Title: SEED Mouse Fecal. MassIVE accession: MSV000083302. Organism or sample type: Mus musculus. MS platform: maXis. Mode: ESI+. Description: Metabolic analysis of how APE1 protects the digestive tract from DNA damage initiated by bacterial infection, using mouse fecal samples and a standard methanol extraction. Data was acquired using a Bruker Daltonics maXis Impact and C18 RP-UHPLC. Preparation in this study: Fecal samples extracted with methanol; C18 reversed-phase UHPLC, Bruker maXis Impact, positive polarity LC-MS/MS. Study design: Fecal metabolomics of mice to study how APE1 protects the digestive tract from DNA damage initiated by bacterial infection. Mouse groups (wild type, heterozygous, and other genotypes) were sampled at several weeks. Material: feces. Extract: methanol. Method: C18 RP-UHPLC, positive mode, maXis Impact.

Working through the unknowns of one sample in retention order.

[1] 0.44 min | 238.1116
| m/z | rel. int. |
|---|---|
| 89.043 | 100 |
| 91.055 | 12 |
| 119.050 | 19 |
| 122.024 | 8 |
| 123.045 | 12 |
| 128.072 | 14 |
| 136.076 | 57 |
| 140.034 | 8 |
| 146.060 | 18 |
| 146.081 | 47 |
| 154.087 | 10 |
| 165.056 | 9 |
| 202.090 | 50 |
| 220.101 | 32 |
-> Losses from the precursor: H2O to 220.101, 2 H2O to 202.090. Formula candidates: C9H20NO4S+ (79% of fragment height). If right, neutral C9H19NO4S, [M+H]+. Under C9H20NO4S+: fragments: 220.101 C9H18NO3S+, 202.090 C9H16NO2S+, 154.087 C8H12NO2+, 146.081 C6H12NO3+, 136.076 C8H10NO+, 128.072 C6H10NO2+, 123.045 C7H7O2+, 119.050 C8H7O+, 91.055 C7H7+, 89.043 C4H9S+. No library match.

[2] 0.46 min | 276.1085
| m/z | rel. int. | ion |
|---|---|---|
| 72.082 | 6 | C4H10N+ |
| 84.046 | 14 |  |
| 84.082 | 7 | C5H10N+ |
| 86.097 | 10 | C5H12N+ |
| 96.045 | 15 | C5H6NO+ |
| 98.061 | 10 | C5H8NO+ |
| 109.030 | 7 | C6H5O2+ |
| 110.070 | 9 |  |
| 126.055 | 21 | C6H8NO2+ |
| 129.103 | 6 |  |
| 138.055 | 100 | C7H8NO2+ |
| 139.060 | 7 |  |
| 144.066 | 30 | C6H10NO3+ |
| 163.062 | 45 | C6H11O5+ |
-> Tentatively N-Acetylmuramic Acid, CC(=O)NC1C(O)OC(CO)C(O)C1OC(C)C(=O)O (C11H19NO8, [M+H-H2O]+). Likely class: Organooxygen compounds. Estimated probability 0.66.
Possible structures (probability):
N-Acetylmuramic Acid, CC(=O)NC1C(O)OC(CO)C(O)C1OC(C)C(=O)O as [M+H-H2O]+, p=66%
CC(O)=NC1C2OCC(O2)C(O)C1OC(C)C(=O)O as [M+H]+, p=17%
other, p=17%

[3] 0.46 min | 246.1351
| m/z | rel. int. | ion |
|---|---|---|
| 70.065 | 15 | C4H8N+ |
| 72.081 | 44 | C4H10N+ |
| 84.045 | 36 | C4H6NO+ |
| 84.082 | 52 | C5H10N+ |
| 86.098 | 41 | C5H12N+ |
| 87.032 | 44 |  |
| 102.055 | 13 | C4H8NO2+ |
| 112.113 | 15 | C7H14N+ |
| 116.071 | 20 | C5H10NO2+ |
| 129.104 | 23 |  |
| 130.088 | 18 | C6H12NO2+ |
| 131.058 | 21 |  |
| 182.118 | 28 | C10H16NO2+ |
| 200.129 | 100 | C10H18NO3+ |
-> Likely formula C11H19NO5 ([M+H]+, ion C11H20NO5+). Likely class: Carboxylic acids and derivatives. Estimated probability 0.80.

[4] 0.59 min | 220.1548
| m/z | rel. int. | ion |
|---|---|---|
| 114.056 | 5 | C5H8NO2+ |
| 128.071 | 5 |  |
| 130.122 | 6 | C7H16NO+ |
| 132.066 | 4 | C5H10NO3+ |
| 134.060 | 5 |  |
| 142.123 | 16 | C8H16NO+ |
| 144.045 | 4 |  |
| 146.081 | 56 | C6H12NO3+ |
| 162.055 | 13 |  |
| 184.134 | 11 | C10H18NO2+ |
| 202.144 | 100 | C10H20NO3+ |
| 203.146 | 8 |  |
-> Tentatively Miglustat, CCCCN1CC(O)C(O)C(O)C1CO (C10H21NO4, [M+H]+). Estimated probability 0.51.
Possible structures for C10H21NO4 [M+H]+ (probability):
Miglustat, CCCCN1CC(O)C(O)C(O)C1CO, p=51%
CCCCCN1CC(O)C(O)C(O)C1O (in silico), p=4%
other, p=45%

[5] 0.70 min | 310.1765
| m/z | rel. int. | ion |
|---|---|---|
| 70.066 | 25 | C4H8N+ |
| 84.045 | 8 | C4H6NO+ |
| 98.060 | 12 | C5H8NO+ |
| 116.071 | 23 | C5H10NO2+ |
| 119.052 | 10 |  |
| 120.082 | 25 | C8H10N+ |
| 121.085 | 8 |  |
| 123.043 | 17 | C5H5N3O+• |
| 126.056 | 6 | C6H8NO2+ |
| 136.077 | 49 | C8H10NO+ |
| 165.055 | 19 | C9H9O3+ |
| 182.081 | 10 | C9H12NO3+ |
| 213.124 | 100 | C10H17N2O3+ |
| 310.177 | 6 | precursor |
-> [M+H]+ of C15H23N3O4; a weak lead is Pro-Pro-Pro, O=C(O)C1CCCN1C(=O)C1CCCN1C(=O)C1CCCN1 or something close to it. Likely class: Polypeptides. This scan alone may not settle the call. Estimated probability 0.70.
Possible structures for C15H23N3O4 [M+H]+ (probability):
Pro-Pro-Pro, O=C(O)C1CCCN1C(=O)C1CCCN1C(=O)C1CCCN1, p=70%
other, p=30%

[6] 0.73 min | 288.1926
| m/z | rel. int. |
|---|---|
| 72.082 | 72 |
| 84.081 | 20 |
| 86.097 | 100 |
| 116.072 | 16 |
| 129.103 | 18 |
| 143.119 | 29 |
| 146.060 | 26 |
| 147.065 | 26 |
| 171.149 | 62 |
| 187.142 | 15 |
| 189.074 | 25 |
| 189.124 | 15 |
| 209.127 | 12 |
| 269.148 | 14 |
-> Fragments with one fitting formula: 86.097 C5H12N+, 84.081 C5H10N+, 72.082 C4H10N+. Commonly read as 86.097 (leucine or isoleucine immonium), 84.081 (lysine or pipecolate immonium), though other structures fit. Formula candidates: C13H26N3O4+ (70% of fragment height). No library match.

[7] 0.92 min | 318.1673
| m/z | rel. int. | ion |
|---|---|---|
| 70.066 | 19 | C4H8N+ |
| 72.082 | 32 | C4H10N+ |
| 84.081 | 21 | C5H10N+ |
| 86.097 | 100 | C5H12N+ |
| 105.069 | 35 | C8H9+ |
| 116.071 | 79 | C5H10NO2+ |
| 122.096 | 14 | C8H12N+ |
| 124.039 | 21 | C6H6NO2+ |
| 128.106 | 29 |  |
| 143.118 | 25 | C7H15N2O+ |
| 173.130 | 40 | C8H17N2O2+ |
| 185.164 | 28 | C10H21N2O+ |
| 217.117 | 24 |  |
| 258.133 | 34 | C12H20NO5+ |
-> Likely formula C13H23N3O6 ([M+H]+, ion C13H24N3O6+). This scan alone may not settle the call. Estimated probability 0.83.
Possible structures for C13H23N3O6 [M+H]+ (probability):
Asp-Leu-Ala, CC(C)CC(NC(=O)C(N)CC(=O)O)C(=O)NC(C)C(=O)O, p=6%
Asp-Ile-Ala, CCC(C)C(NC(=O)C(N)CC(=O)O)C(=O)NC(C)C(=O)O, p=6%
other, p=88%

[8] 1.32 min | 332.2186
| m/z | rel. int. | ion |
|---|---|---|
| 72.082 | 29 | C4H10N+ |
| 84.046 | 11 | C4H6NO+ |
| 84.082 | 11 | C5H10N+ |
| 86.097 | 100 | C5H12N+ |
| 102.057 | 8 |  |
| 116.071 | 11 | C5H10NO2+ |
| 123.045 | 8 | C7H7O2+ |
| 127.091 | 11 |  |
| 129.103 | 17 | C6H13N2O+ |
| 130.087 | 14 | C6H12NO2+ |
| 154.098 | 13 | C7H12N3O+ |
| 155.080 | 13 |  |
| 185.165 | 70 | C10H21N2O+ |
| 215.142 | 10 |  |
-> Ion formula probably C15H30N3O5+. Estimated probability 0.80.
Possible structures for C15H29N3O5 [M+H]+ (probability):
Leu-Val-Thr, CC(C)CC(N)C(=O)NC(C(=O)NC(C(=O)O)C(C)O)C(C)C, p=15%
Leu-Ser-Ile, CCC(C)C(NC(=O)C(CO)NC(=O)C(N)CC(C)C)C(=O)O, p=10%
Ile-Ser-Ile, CCC(C)C(N)C(=O)NC(CO)C(=O)NC(C(=O)O)C(C)CC, p=8%
Ile-Val-Thr, CCC(C)C(N)C(=O)NC(C(=O)NC(C(=O)O)C(C)O)C(C)C, p=6%
Val-Leu-Thr, CC(C)CC(NC(=O)C(N)C(C)C)C(=O)NC(C(=O)O)C(C)O, p=5%
other, p=56%
